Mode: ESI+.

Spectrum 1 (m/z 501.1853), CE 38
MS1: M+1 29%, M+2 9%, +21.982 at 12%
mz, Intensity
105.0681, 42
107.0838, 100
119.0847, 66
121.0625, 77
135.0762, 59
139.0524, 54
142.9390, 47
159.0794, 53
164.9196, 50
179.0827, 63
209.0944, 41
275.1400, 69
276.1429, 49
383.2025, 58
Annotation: Tentatively Fluticasone propionate, CCC(=O)OC1(C(=O)SCF)C(C)CC2C3CC(F)C4=CC(=O)C=CC4(C)C3(F)C(O)CC21C (C25H31F3O5S, [M+H]+). Some main peaks are unassigned, so the spectrum may be mixed. RT 7.9 min.

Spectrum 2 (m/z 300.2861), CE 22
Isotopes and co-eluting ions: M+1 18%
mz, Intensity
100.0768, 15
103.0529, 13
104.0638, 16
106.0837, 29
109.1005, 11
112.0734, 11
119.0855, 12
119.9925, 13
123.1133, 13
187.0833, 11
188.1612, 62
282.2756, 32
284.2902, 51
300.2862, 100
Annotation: Neutral losses: H2O to 282.2756. RT 8.0 min.

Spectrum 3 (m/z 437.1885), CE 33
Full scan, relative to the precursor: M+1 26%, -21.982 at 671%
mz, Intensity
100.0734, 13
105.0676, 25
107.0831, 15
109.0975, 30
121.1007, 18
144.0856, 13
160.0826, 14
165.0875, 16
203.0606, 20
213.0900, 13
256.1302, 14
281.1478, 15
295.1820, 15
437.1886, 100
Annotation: Small ions: 121.1007 C9H13+. RT 7.6 min.

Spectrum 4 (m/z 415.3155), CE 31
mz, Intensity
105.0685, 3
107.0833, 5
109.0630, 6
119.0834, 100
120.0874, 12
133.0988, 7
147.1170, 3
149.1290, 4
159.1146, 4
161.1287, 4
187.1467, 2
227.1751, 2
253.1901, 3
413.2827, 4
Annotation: Ion formula C27H43O3+; adduct and structure open. This scan alone may not settle the call. Some main peaks are unassigned, so the spectrum may be mixed. The spectrum may be mixed. RT 8.0 min.

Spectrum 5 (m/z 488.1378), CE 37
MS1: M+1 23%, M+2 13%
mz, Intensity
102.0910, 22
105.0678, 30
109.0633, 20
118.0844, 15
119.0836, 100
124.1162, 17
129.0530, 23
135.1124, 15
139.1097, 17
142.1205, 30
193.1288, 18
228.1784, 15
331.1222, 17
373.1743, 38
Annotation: Small ions: 119.0836 C9H11+, 118.0844 C5H12NO2+, 102.0910 C5H12NO+. RT 7.5 min.

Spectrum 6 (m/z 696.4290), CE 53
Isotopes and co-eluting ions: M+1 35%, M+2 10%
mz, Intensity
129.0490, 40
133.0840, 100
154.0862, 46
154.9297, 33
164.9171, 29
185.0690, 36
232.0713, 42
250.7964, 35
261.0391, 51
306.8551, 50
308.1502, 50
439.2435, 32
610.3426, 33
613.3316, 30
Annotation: Tentative composition C30H66NO16+. This scan alone may not settle the call. RT 7.7 min.

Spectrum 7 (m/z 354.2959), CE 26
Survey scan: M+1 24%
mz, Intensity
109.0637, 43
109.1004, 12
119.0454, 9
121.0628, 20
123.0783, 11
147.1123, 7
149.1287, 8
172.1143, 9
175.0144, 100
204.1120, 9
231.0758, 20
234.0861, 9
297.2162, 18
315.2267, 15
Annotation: Small ions: 109.1004 C8H13+. RT 8.1 min.

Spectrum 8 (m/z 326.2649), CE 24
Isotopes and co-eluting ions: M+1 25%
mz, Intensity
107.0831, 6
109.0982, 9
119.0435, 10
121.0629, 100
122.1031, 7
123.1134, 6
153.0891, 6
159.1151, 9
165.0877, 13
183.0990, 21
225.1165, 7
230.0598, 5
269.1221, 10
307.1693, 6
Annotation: Candidate ion formulas, none certain: C19H36NO3+ (score 0.24, explains 40%). RT 8.1 min.

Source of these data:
Species: Homo sapiens
MS platform: Agilent 6550 QTOF
Method: RPLC positive mode
Material: follicular fluid
Sample: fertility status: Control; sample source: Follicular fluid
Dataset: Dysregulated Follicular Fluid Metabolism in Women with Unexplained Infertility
